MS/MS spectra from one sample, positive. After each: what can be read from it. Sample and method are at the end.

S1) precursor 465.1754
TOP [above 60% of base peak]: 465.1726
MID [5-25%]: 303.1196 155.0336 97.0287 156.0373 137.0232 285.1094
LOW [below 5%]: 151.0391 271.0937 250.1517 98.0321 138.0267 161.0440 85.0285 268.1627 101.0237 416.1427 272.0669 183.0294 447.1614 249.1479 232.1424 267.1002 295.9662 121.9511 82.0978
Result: Small ions: 137.0232 C7H5O3+, 101.0237 C4H5O3+, 97.0287 C5H5O2+, 85.0285 C4H5O2+. No confident formula. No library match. RT 2.6 min.

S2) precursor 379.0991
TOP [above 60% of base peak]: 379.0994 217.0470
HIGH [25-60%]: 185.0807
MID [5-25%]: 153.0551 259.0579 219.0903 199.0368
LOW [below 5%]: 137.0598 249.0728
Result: C16H20NaO9+; most likely C16H20O9 as [M+Na]+. No structure assigned. (p = 0.71). RT 2.6 min.
Peaks:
  m/z 137.0598 C8H9O2+
  m/z 153.0551 C8H9O3+
  m/z 185.0807 C9H13O4+
  m/z 199.0368 C10H8NaO3+
  m/z 217.0470 C10H10NaO4+
  m/z 249.0728 C11H14NaO5+
  m/z 259.0579 C12H12NaO5+
  m/z 379.0994 precursor
Structure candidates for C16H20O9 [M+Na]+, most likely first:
  Gentiopicroside, C=CC1C2=CCOC(=O)C2=COC1OC1OC(CO)C(O)C(O)C1O (47%)
  something else (53%)

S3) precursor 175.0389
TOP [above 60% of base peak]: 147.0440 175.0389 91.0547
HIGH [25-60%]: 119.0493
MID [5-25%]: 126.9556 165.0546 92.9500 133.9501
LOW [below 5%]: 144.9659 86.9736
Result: The ion is C10H7O3+. This scan alone may not settle the call. (p = 0.98). RT 2.5 min.
Peaks:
  m/z 91.0547 C7H7+
  m/z 119.0493 C8H7O+
  m/z 147.0440 C9H7O2+
  m/z 175.0389 precursor

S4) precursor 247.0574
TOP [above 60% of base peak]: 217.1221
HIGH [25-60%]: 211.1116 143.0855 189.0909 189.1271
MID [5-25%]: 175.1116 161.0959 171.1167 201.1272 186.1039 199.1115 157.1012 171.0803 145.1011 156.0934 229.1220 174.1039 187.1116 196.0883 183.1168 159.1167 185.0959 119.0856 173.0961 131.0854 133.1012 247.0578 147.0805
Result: Small ions: 119.0856 C9H11+. No confident formula. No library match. RT 2.7 min.

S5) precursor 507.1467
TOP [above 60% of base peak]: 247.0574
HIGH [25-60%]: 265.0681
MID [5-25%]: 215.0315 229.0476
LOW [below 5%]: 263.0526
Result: Tentative composition C22H28NaO12+. (p = 0.68). RT 2.7 min.
Peaks:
  m/z 215.0315 C10H8NaO4+
  m/z 229.0476 C11H10NaO4+
  m/z 247.0574 C11H12NaO5+
  m/z 265.0681 C11H14NaO6+

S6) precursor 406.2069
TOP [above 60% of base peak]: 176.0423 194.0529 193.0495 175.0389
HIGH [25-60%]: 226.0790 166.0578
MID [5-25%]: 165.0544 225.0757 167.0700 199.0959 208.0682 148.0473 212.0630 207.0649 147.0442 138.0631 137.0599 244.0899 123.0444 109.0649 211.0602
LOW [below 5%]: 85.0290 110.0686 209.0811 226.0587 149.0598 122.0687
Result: Small ions: 123.0444 C7H7O2+, 109.0649 C7H9O+. No confident formula. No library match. RT 2.6 min.

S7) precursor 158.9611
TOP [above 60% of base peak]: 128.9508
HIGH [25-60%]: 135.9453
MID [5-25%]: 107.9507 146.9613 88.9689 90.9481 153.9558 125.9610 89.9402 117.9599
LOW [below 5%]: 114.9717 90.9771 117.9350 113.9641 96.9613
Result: Likely inorganic or metal-containing ion. (p = 0.80). RT 2.7 min.

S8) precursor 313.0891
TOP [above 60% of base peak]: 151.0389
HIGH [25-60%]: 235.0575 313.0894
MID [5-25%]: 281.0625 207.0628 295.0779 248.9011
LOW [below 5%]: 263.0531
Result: Precursor loses CH4O to 281.0625. No confident formula. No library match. RT 2.6 min.

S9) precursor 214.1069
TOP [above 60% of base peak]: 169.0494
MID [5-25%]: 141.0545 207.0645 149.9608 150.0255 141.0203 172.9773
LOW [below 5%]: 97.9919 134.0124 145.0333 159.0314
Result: Tentative composition C10H16NO4+. (p = 0.80). RT 2.7 min.
Peaks:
  m/z 141.0545 C7H9O3+
  m/z 169.0494 C8H9O4+

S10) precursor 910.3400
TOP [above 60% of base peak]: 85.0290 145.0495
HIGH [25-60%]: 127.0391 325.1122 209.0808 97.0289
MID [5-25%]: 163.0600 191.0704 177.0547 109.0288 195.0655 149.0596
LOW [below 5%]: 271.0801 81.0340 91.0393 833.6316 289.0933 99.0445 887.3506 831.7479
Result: C35H60NO26+; most likely C35H56O26 as [M+NH4]+. No structure assigned. (p = 0.73). RT 2.6 min.
Peaks:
  m/z 85.0290 C4H5O2+
  m/z 97.0289 C5H5O2+
  m/z 109.0288 C6H5O2+
  m/z 127.0391 C6H7O3+
  m/z 145.0495 C6H9O4+
  m/z 149.0596 C9H9O2+
  m/z 163.0600 C6H11O5+
  m/z 177.0547 C10H9O3+
  m/z 191.0704 C11H11O3+
  m/z 195.0655 C10H11O4+
  m/z 209.0808 C11H13O4+

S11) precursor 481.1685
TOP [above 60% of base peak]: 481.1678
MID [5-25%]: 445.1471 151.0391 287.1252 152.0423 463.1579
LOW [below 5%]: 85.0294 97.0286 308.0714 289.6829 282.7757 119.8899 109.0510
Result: C21H30NaO11+; most likely C21H30O11 as [M+Na]+. No structure assigned. This scan alone may not settle the call. (p = 0.75). RT 2.6 min.
Peaks:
  m/z 85.0294 C4H5O2+
  m/z 97.0286 C5H5O2+
  m/z 151.0391 C8H7O3+
  m/z 287.1252 C15H20NaO4+
  m/z 463.1579 C21H28NaO10+
  m/z 481.1678 precursor

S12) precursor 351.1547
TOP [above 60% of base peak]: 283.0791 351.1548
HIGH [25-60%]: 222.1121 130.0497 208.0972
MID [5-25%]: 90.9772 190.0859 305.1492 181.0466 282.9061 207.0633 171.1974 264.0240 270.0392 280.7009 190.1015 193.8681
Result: C17H23N2O6+; most likely C17H22N2O6 as [M+H]+. No structure assigned. This scan alone may not settle the call. (p = 0.88). RT 2.5 min.
Peaks:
  m/z 130.0497 C5H8NO3+
  m/z 181.0466 C4H9N2O6+
  m/z 190.0859 C11H12NO2+
  m/z 208.0972 C11H14NO3+
  m/z 222.1121 C12H16NO3+
  m/z 305.1492 C16H21N2O4+
  m/z 351.1548 precursor
Structure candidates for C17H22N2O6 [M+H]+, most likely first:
  CC(NC(Cc1ccc(O)cc1)C(=O)O)C(=O)N1CCCC1C(=O)O (39%)
  CC(NC(COc1ccccc1)C(=O)O)C(=O)N1CCCC1C(=O)O (3%)
  something else (58%)

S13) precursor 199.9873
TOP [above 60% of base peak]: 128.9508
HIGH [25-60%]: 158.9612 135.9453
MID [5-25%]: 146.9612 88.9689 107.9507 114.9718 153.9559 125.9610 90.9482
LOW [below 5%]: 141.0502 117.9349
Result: Likely inorganic or metal-containing ion. (p = 0.80). RT 2.6 min.

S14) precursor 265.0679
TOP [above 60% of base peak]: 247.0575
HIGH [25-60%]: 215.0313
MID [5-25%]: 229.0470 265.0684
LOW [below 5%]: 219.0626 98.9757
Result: Tentative composition C11H14NaO6+. Possibly formed in the source. (p = 0.68). RT 2.7 min.
Peaks:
  m/z 219.0626 C10H12NaO4+
  m/z 247.0575 C11H12NaO5+
  m/z 265.0684 precursor

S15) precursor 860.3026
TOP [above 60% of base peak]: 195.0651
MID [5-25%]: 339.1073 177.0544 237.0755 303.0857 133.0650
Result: Tentative composition C34H54NO24+. Class: Organooxygen compounds. (p = 0.64). RT 2.6 min.
Peaks:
  m/z 133.0650 C9H9O+
  m/z 177.0544 C10H9O3+
  m/z 195.0651 C10H11O4+
  m/z 237.0755 C12H13O5+
  m/z 339.1073 C16H19O8+
Structure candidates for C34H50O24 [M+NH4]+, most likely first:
  C=CC1C2=CCOC(=O)C2=COC1OC1OC(COC2OC(COC3OC(COC4OC(CO)C(O)C(O)C4O)C(O)C(O)C3O)C(O)C(O)C2O)C(O)C(O)C1O (18%)
  something else (82%)

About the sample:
Sample origin: Stachytarpheta cayennensis
Mass spectrometer: Q Exactive
Sample metadata: latitude and longitude as deposited: 21.63 N, 158.04 W; method: C18 reverse phase, positive mode, Q Exactive; extract: methanol-water (4:1); material: plant
Dataset: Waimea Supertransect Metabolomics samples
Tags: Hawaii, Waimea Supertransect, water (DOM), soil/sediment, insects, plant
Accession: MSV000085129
